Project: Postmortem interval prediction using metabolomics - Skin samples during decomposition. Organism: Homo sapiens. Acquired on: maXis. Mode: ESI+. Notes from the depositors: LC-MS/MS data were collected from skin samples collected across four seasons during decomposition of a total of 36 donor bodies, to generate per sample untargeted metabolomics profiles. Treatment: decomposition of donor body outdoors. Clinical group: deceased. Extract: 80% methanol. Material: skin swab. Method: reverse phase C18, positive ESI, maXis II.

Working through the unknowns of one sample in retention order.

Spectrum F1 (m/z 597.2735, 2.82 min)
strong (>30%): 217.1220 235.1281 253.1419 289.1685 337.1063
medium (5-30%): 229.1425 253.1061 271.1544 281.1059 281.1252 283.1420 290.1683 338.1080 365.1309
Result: Ion C26H45O15+, likely [M+H]+ of C26H44O15; structure open. This scan alone may not settle the call.

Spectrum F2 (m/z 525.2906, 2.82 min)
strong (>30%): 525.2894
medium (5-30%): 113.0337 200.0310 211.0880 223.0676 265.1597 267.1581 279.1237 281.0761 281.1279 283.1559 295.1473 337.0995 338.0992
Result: Best ion formula, uncertain: C22H46NaO12+. Another ion of the same compound would help confirm this.

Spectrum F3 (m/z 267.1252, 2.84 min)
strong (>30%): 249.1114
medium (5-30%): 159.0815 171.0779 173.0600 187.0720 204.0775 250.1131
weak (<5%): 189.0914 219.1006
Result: Tentatively fepitrizol, Cn1nc(-c2cccnc2)nc1-c1ccccc1CO (C15H14N4O, [M+H]+). This scan alone may not settle the call.
Chance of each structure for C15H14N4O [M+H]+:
- 0.60 fepitrizol, Cn1nc(-c2cccnc2)nc1-c1ccccc1CO
- 0.40 other

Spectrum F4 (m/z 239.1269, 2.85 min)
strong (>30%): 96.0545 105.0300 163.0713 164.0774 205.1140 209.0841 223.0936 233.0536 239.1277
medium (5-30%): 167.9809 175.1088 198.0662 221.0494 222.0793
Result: Composition C13H19O4+; not identified further. This scan alone may not settle the call. Some main peaks are unassigned, so the spectrum may be mixed.

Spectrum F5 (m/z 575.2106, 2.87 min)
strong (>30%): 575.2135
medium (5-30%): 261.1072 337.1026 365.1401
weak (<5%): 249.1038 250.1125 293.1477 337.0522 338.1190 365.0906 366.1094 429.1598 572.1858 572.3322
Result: Best ion formula, uncertain: C27H36NaO12+. This scan alone may not settle the call.

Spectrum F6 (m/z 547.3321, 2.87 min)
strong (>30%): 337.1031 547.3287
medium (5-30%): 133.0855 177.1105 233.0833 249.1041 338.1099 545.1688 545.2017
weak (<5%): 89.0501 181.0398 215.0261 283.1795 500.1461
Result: Composition C24H51O13+; not identified further. This scan alone may not settle the call. Some main peaks are unassigned, so the spectrum may be mixed.

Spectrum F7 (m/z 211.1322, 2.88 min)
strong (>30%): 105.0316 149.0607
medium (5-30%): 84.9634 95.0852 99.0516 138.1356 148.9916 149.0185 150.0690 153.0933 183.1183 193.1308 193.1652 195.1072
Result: Composition C12H19O3+; not identified further. This scan alone may not settle the call.

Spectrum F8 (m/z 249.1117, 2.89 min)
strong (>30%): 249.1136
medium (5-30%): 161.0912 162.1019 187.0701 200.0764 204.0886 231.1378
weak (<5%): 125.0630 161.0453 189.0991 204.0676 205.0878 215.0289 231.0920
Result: Best ion formula, uncertain: C14H17O4+. This scan alone may not settle the call.

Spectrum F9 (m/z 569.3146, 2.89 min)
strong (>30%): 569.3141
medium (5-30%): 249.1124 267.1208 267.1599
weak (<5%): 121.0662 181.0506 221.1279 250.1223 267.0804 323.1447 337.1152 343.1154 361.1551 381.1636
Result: Tentatively dodecaethylene glycol, OCCOCCOCCOCCOCCOCCOCCOCCOCCOCCOCCOCCO (C24H50O13, [M+Na]+). Another ion of the same compound would help confirm this.

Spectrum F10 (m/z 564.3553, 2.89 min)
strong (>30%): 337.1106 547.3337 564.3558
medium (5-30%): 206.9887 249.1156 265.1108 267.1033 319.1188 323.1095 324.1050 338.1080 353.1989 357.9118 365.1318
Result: Mass differences fit NH3 to 547.3337. Best ion formula, uncertain: C24H54NO13+. This scan alone may not settle the call.

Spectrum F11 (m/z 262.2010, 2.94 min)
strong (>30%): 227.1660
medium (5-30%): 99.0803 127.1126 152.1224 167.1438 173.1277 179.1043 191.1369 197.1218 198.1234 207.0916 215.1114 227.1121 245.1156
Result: Mass differences fit H2O + NH3 to 227.1660. Best ion formula, uncertain: C13H28NO4+.

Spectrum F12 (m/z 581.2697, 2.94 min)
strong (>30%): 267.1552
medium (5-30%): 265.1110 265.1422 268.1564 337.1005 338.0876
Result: Best ion formula, uncertain: C31H42NaO9+. This scan alone may not settle the call.

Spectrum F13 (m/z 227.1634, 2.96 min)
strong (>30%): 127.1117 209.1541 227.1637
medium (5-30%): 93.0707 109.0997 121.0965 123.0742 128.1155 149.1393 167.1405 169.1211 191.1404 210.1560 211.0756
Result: Mass differences fit H2O to 209.1541. Ion C13H23O3+, likely [M+H]+ of C13H22O3; structure open. This scan alone may not settle the call.

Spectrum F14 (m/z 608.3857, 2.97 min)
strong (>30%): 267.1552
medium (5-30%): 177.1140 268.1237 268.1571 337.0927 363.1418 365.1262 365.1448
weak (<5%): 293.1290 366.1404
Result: Best ion formula, uncertain: C26H58NO14+. This scan alone may not settle the call. Some main peaks are unassigned, so the spectrum may be mixed.

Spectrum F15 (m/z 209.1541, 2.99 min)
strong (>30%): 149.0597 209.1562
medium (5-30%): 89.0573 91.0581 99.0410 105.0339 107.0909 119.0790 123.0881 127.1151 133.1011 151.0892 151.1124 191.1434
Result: Mass differences fit H2O to 191.1434. Best ion formula, uncertain: C13H21O2+. Some main peaks are unassigned, so the spectrum may be mixed.

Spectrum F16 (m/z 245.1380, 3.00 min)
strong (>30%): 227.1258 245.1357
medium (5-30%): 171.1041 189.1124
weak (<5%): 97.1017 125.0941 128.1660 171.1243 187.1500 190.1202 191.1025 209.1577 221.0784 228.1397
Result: Best ion formula, uncertain: C12H21O5+.

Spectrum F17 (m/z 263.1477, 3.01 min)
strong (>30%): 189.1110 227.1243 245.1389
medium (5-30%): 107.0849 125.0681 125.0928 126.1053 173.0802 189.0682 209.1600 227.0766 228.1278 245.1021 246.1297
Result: Mass differences fit H2O to 245.1389. Ion C12H23O6+, likely [M+H]+ of C12H22O6; structure open.

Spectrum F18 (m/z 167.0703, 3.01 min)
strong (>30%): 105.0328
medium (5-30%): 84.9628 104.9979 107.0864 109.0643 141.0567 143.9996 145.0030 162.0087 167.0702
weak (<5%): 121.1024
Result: Best ion formula, uncertain: C9H11O3+.
Chance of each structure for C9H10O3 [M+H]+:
- 0.10 2-Hydroxyethyl benzoate, O=C(OCCO)c1ccccc1
- 0.90 other

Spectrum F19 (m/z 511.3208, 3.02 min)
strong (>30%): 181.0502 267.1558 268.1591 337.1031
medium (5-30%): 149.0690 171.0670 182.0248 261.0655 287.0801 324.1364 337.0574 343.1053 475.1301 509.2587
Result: Composition C26H48NaO8+; not identified further. This scan alone may not settle the call.

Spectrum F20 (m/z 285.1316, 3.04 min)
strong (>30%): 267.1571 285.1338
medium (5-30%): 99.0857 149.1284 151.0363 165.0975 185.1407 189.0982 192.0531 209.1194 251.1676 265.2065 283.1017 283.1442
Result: Composition C12H22NaO6+; not identified further. Another ion of the same compound would help confirm this. Some main peaks are unassigned, so the spectrum may be mixed.

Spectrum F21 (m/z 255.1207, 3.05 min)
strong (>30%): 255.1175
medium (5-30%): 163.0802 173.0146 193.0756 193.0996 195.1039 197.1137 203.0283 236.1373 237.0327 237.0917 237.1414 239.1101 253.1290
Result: Composition C11H20NaO5+; not identified further. Another ion of the same compound would help confirm this.

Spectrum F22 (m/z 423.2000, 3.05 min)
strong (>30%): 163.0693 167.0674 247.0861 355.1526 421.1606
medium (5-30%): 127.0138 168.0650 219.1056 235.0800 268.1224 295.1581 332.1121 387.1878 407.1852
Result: Best ion formula, uncertain: C22H31O8+. This scan alone may not settle the call. Some main peaks are unassigned, so the spectrum may be mixed.

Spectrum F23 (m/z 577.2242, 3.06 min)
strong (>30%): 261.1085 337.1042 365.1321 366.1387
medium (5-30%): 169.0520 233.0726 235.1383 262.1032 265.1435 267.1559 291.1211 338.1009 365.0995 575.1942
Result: Ion C27H38NaO12+, likely [M+Na]+ of C27H38O12; structure open. Another ion of the same compound would help confirm this.

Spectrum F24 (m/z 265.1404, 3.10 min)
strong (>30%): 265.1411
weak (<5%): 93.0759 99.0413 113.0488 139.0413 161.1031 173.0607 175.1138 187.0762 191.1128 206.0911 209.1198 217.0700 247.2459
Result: Best ion formula, uncertain: C15H21O4+. This scan alone may not settle the call.

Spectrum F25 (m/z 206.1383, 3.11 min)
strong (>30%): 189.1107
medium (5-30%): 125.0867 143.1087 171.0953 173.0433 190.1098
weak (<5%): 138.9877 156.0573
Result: [M+NH4]+ of C9H16O4, probably Azelaic acid, O=C(O)CCCCCCCC(=O)O. This scan alone may not settle the call.
Chance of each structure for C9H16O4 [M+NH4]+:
- 0.79 Azelaic acid, O=C(O)CCCCCCCC(=O)O
- 0.21 other

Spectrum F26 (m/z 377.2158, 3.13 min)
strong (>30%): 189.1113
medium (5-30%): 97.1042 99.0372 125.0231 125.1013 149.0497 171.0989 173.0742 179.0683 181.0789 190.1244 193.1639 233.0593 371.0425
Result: Composition C18H33O8+; not identified further. Another ion of the same compound would help confirm this. Some main peaks are unassigned, so the spectrum may be mixed.

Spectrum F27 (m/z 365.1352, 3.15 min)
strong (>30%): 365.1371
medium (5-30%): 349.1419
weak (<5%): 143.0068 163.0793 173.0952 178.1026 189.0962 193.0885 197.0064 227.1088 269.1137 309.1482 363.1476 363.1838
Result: Best ion formula, uncertain: C20H22NaO5+. Another ion of the same compound would help confirm this.

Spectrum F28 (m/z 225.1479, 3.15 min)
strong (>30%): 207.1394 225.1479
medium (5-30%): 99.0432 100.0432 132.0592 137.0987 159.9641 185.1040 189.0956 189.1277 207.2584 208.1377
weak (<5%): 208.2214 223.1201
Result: Mass differences fit H2O to 207.1394. Ion C13H21O3+, likely [M+H]+ of C13H20O3; structure open.

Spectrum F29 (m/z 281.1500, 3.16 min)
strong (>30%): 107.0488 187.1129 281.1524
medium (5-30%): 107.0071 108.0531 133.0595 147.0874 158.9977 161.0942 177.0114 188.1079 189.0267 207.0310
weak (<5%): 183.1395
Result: Best ion formula, uncertain: C19H21O2+. This scan alone may not settle the call.
